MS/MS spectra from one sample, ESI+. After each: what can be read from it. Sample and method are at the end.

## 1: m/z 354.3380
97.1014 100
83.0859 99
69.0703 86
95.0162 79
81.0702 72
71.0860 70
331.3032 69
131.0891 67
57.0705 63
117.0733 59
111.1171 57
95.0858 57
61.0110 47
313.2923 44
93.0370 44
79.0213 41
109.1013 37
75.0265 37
Ion formula probably C22H44NO2+. Retention 6.6 min.
Fragment ions: 57.0705: C4H9+; 69.0703: C5H9+; 71.0860: C5H11+; 81.0702: C6H9+; 83.0859: C6H11+; 95.0858: C7H11+; 97.1014: C7H13+; 109.1013: C8H13+; 111.1171: C8H15+

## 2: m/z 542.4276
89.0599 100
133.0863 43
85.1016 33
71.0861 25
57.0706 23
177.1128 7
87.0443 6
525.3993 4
[M+NH4]+ of C27H56O9; a weak lead is CCCCCCCCCCCOCCOCCOCCOCCOCCOCCOCCOCCO or something close to it. Likely class: Organooxygen compounds. Retention 6.7 min.
Structure candidates for C27H56O9 [M+NH4]+, most likely first: CCCCCCCCCCCOCCOCCOCCOCCOCCOCCOCCOCCO: 0.60; other: 0.40
Fragment ions: 57.0706: C4H9+; 71.0861: C5H11+; 85.1016: C6H13+; 87.0443: C4H7O2+; 89.0599: C4H9O2+; 133.0863: C6H13O3+; 177.1128: C8H17O4+; 525.3993: C27H57O9+ loss of NH3

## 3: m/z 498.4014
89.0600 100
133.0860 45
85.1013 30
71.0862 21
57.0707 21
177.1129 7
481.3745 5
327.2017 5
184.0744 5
[M+NH4]+ of C25H52O8; a weak lead is CCCCCCCCCCCOCCOCCOCCOCCOCCOCCOCCO or something close to it. Likely class: Organooxygen compounds. Retention 6.7 min.
Structure candidates for C25H52O8 [M+NH4]+, most likely first: CCCCCCCCCCCOCCOCCOCCOCCOCCOCCOCCO: 0.61; other: 0.39
Fragment ions: 57.0707: C4H9+; 71.0862: C5H11+; 85.1013: C6H13+; 89.0600: C4H9O2+; 133.0860: C6H13O3+; 177.1129: C8H17O4+; 327.2017: C14H31O8+; 481.3745: C25H53O8+ loss of NH3

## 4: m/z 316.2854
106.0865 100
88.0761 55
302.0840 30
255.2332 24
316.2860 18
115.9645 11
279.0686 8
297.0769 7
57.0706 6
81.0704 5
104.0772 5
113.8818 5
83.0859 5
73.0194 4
[M+H]+ of C18H37NO3; a weak lead is N,N-bis(2-hydroxyethyl)tetradecanamide, CCCCCCCCCCCCCC(=O)N(CCO)CCO or something close to it. Likely class: Fatty Acyls. Retention 6.3 min.
Structure candidates for C18H37NO3 [M+H]+, most likely first: N,N-bis(2-hydroxyethyl)tetradecanamide, CCCCCCCCCCCCCC(=O)N(CCO)CCO: 0.70; other: 0.30
Fragment ions: 57.0706: C4H9+; 81.0704: C6H9+; 83.0859: C6H11+; 88.0761: C4H10NO+; 106.0865: C4H12NO2+; 255.2332: C16H31O2+ loss of C2H7NO; 316.2860: C18H38NO3+ (precursor)

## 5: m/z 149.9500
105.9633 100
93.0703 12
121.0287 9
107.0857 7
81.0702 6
Reads as inorganic or metal-containing ion. Retention 6.5 min.

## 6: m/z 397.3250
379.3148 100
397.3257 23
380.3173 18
Candidate ion formulas, none certain: C23H45N2OS+ (52% of fragment height). Precursor loses H2O to 379.3148. Retention 6.1 min.

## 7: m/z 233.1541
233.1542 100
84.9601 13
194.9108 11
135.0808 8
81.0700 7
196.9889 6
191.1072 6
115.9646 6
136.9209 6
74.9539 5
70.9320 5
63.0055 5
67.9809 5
Ion formula probably C15H21O2+. Possibly formed in the source. Retention 6.1 min.

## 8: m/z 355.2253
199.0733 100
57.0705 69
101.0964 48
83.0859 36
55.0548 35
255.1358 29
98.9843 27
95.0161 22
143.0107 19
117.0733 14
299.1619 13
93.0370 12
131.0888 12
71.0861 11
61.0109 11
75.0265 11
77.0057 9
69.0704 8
Ion C16H36O6P+, likely [M+H]+ of C16H35O6P; structure open. Retention 6.4 min.
Structure candidates for C16H35O6P [M+H]+, most likely first: CCCCOCCOP(=O)(OCCCC)OCCOCCCC (in silico): 0.21; other: 0.79
Fragment ions: 55.0548: C4H7+; 57.0705: C4H9+; 69.0704: C5H9+; 71.0861: C5H11+; 83.0859: C6H11+; 98.9843: H4O4P+; 101.0964: C6H13O+; 143.0107: C2H8O5P+; 199.0733: C6H16O5P+; 255.1358: C10H24O5P+; 299.1619: C12H28O6P+ loss of C4H8

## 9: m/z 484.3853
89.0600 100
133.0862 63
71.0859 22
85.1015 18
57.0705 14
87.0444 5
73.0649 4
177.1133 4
[M+NH4]+ of C24H50O8; a weak lead is CCCCCCCCCCOCCOCCOCCOCCOCCOCCOCCO or something close to it. Likely class: Organooxygen compounds. Retention 6.3 min.
Structure candidates for C24H50O8 [M+NH4]+, most likely first: CCCCCCCCCCOCCOCCOCCOCCOCCOCCOCCO: 0.65; other: 0.35
Fragment ions: 57.0705: C4H9+; 71.0859: C5H11+; 73.0649: C4H9O+; 85.1015: C6H13+; 87.0444: C4H7O2+; 89.0600: C4H9O2+; 133.0862: C6H13O3+; 177.1133: C8H17O4+

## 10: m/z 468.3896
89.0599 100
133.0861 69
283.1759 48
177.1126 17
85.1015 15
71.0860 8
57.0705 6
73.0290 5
Ion C24H54NO7+, likely [M+NH4]+ of C24H50O7; structure open. Likely class: Organooxygen compounds. Retention 6.7 min.
Structure candidates for C24H50O7 [M+NH4]+, most likely first: Hexaethylene glycol monododecyl ether, CCCCCCCCCCCCOCCOCCOCCOCCOCCOCCO: 0.38; CCCCCCCCCCC(C)OCCOCCOCCOCCOCCOCCO (in silico): 0.05; other: 0.57
Fragment ions: 57.0705: C4H9+; 71.0860: C5H11+; 73.0290: C3H5O2+; 85.1015: C6H13+; 283.1759: C12H27O7+

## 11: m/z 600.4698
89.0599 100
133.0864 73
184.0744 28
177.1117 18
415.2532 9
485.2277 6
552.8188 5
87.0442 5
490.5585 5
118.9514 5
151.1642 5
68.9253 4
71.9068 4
Likely Polidocanol, CCCCCCCCCCCCOCCOCCOCCOCCOCCOCCOCCOCCOCCO or a close isomer (C30H62O10, [M+NH4]+). Likely class: Organooxygen compounds. Retention 6.7 min.
Structure candidates for C30H62O10 [M+NH4]+, most likely first: Polidocanol, CCCCCCCCCCCCOCCOCCOCCOCCOCCOCCOCCOCCOCCO: 0.84; other: 0.16
Fragment ions: 87.0442: C4H7O2+; 89.0599: C4H9O2+; 133.0864: C6H13O3+; 177.1117: C8H17O4+; 184.0744: C9H12O4+•; 415.2532: C18H39O10+

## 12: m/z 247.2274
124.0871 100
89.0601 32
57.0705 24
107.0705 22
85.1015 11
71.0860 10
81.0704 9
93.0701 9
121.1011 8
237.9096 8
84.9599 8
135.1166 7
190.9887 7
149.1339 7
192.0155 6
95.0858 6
Composition C14H31O3+; not identified further. Retention 6.3 min.

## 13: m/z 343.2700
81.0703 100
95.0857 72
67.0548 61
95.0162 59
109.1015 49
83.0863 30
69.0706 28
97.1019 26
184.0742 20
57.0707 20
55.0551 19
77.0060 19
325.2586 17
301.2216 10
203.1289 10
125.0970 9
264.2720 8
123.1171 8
Candidate ion formulas, none certain: C17H35N4O3+ (74% of fragment height). Precursor loses H2O to 325.2586. Low-mass fragments fit 125.0970 C8H13O+, 123.1171 C9H15+, 109.1015 C8H13+, 97.1019 C7H13+, 95.0857 C7H11+, 83.0863 C6H11+, 81.0703 C6H9+, 69.0706 C5H9+, 67.0548 C5H7+, 57.0707 C4H9+, 55.0551 C4H7+. Retention 6.3 min.

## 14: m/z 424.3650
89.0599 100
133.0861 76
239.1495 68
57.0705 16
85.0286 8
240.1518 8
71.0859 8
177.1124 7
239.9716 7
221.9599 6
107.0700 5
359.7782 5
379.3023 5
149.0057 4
Likely Laureth-5, CCCCCCCCCCCCOCCOCCOCCOCCOCCO or a close isomer (C22H46O6, [M+NH4]+). Likely class: Organooxygen compounds. Retention 6.7 min.
Structure candidates for C22H46O6 [M+NH4]+, most likely first: Laureth-5, CCCCCCCCCCCCOCCOCCOCCOCCOCCO: 0.48; CCCCCCCCCCC(C)OCCOCCOCCOCCOCCO: 0.17; CCCCCCCCCC(CC)OCCOCCOCCOCCOCCO: 0.09; CCCCCCCC(CCCC)OCCOCCOCCOCCOCCO: 0.04; other: 0.22
Fragment ions: 57.0705: C4H9+; 71.0859: C5H11+; 85.0286: C4H5O2+; 107.0700: C4H11O3+; 239.1495: C10H23O6+

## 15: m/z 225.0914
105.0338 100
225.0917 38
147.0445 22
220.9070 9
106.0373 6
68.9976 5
Likely Dibenzoylmethane, O=C(CC(=O)c1ccccc1)c1ccccc1 (C15H12O2, [M+H]+). Retention 6.6 min.
Structure candidates for C15H12O2 [M+H]+, most likely first: Dibenzoylmethane, O=C(CC(=O)c1ccccc1)c1ccccc1: 0.75; other: 0.25
Fragment ions: 68.9976: C3HO2+; 105.0338: C7H5O+ benzoyl; 147.0445: C9H7O2+ from *C(=O)CC(=O)c1ccccc1; 225.0917: C15H13O2+ (precursor)

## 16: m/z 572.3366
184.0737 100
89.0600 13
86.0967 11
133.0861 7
Low-mass fragments fit 133.0861 C6H13O3+, 89.0600 C4H9O2+, 86.0967 C5H12N+. Retention 6.2 min.

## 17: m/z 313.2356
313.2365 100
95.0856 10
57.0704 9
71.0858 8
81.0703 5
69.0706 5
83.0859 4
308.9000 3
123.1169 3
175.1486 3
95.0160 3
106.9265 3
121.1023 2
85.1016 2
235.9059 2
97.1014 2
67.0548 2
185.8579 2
Candidate ion formulas, none certain: C16H34NaO4+ (72% of fragment height). Low-mass fragments fit 123.1169 C9H15+, 97.1014 C7H13+, 95.0856 C7H11+, 85.1016 C6H13+, 83.0859 C6H11+, 81.0703 C6H9+, 71.0858 C5H11+, 69.0706 C5H9+, 67.0548 C5H7+, 57.0704 C4H9+. Retention 6.3 min.

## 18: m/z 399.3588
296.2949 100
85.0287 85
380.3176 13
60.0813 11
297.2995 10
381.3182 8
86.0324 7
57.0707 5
Likely pendecamaine, CCCCCCCCCCCCCCCC(=O)NCCC[N+](C)(C)CC(=O)[O-] or a close isomer (C23H46N2O3, [M+H]+). Likely class: Carboxylic acids and derivatives. Retention 6.2 min.
Structure candidates for C23H46N2O3 [M+H]+, most likely first: pendecamaine, CCCCCCCCCCCCCCCC(=O)NCCC[N+](C)(C)CC(=O)[O-]: 0.75; other: 0.25
Fragment ions: 57.0707: C4H9+; 60.0813: C3H10N+; 85.0287: C4H5O2+; 296.2949: C19H38NO+

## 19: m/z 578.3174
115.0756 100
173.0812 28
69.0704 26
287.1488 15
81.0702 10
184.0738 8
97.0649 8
Candidate ion formulas, none certain: C27H48NO12+ (83% of fragment height). Under C27H48NO12+: fragment formulas: 287.1488 C14H23O6+, 173.0812 C8H13O4+, 115.0756 C6H11O2+, 97.0649 C6H9O+, 81.0702 C6H9+, 69.0704 C5H9+. Retention 6.4 min.

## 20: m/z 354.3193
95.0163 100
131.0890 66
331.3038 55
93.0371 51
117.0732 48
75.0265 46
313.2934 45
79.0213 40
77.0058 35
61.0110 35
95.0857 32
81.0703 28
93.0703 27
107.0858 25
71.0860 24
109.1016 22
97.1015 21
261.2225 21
Low-mass fragments fit 109.1016 C8H13+, 107.0858 C8H11+, 97.1015 C7H13+, 95.0857 C7H11+, 93.0703 C7H9+, 81.0703 C6H9+, 71.0860 C5H11+. Retention 6.1 min.

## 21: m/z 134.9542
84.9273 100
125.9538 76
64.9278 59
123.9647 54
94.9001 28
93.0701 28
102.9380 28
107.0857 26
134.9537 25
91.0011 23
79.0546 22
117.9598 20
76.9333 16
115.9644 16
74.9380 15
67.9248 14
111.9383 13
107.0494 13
Reads as inorganic or metal-containing ion. Retention 6.5 min.

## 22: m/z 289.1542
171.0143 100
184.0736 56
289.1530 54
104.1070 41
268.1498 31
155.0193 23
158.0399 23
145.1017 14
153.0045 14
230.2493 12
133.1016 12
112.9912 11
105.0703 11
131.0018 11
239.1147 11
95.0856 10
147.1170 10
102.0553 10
Low-mass fragments fit 147.1170 C11H15+, 145.1017 C11H13+, 133.1016 C10H13+, 105.0703 C8H9+, 104.1070 C5H14NO+, 102.0553 C4H8NO2+, 95.0856 C7H11+. Retention 6.2 min.

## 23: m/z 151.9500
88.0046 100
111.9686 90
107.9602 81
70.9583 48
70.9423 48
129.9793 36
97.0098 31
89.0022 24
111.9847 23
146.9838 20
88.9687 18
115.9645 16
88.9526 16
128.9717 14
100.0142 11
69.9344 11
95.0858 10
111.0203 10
Precursor loses CO2 to 107.9602. Retention 6.1 min.

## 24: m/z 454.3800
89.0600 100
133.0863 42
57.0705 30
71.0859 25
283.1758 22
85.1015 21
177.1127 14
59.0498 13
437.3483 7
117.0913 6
Low-mass fragments fit 133.0863 C6H13O3+, 117.0913 C6H13O2+, 89.0600 C4H9O2+, 85.1015 C6H13+, 71.0859 C5H11+, 59.0498 C3H7O+, 57.0705 C4H9+. Retention 6.7 min.

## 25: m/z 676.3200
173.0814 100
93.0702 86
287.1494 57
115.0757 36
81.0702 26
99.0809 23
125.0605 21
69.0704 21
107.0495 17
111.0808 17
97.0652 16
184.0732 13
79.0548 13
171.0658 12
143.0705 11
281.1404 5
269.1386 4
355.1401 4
Candidate ion formulas, none certain: C31H50NO15+ (96% of fragment height). Top candidate: [M+NH4]+ of C31H46O15. Under C31H50NO15+: assigned ions: 355.1401 C17H23O8+, 287.1494 C14H23O6+, 269.1386 C14H21O5+, 173.0814 C8H13O4+, 171.0658 C8H11O4+, 143.0705 C7H11O3+, 125.0605 C7H9O2+, 115.0757 C6H11O2+, 111.0808 C7H11O+, 107.0495 C7H7O+, 99.0809 C6H11O+, 97.0652 C6H9O+, 93.0702 C7H9+, 81.0702 C6H9+, 79.0548 C6H7+, 69.0704 C5H9+. Retention 6.3 min.

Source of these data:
Organism: Mus musculus
Mass spectrometer: Q Exactive
Preparation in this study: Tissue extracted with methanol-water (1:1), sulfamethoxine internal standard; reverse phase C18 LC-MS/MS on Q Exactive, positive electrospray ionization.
Sex: female
Material: vagina
Extract: methanol-water (1:1)
Method: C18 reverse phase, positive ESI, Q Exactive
Project: ABX 3D Mouse Plates 17-21
